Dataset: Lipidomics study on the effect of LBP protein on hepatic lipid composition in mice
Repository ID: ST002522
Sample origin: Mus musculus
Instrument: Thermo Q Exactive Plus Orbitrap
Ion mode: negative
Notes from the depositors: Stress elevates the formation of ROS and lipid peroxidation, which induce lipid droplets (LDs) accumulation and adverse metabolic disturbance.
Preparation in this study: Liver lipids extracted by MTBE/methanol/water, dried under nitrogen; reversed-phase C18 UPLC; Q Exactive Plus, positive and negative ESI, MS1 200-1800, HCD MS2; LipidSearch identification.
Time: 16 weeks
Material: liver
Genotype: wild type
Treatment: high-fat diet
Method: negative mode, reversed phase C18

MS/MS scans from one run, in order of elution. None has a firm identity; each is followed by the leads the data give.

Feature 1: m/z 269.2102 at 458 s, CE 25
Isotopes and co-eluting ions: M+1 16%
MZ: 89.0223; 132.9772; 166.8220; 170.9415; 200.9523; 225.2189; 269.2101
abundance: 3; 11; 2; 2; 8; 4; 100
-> Ion formula C16H29O3-; adduct and structure open. This scan alone may not settle the call.

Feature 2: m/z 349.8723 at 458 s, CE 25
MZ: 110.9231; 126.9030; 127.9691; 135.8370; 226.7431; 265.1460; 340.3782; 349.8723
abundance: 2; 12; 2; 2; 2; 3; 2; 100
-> Reads as inorganic or metal-containing ion.

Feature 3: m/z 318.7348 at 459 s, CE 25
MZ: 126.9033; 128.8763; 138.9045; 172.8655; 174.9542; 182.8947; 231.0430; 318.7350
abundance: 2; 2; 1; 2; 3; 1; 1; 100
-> Reads as inorganic or metal-containing ion.
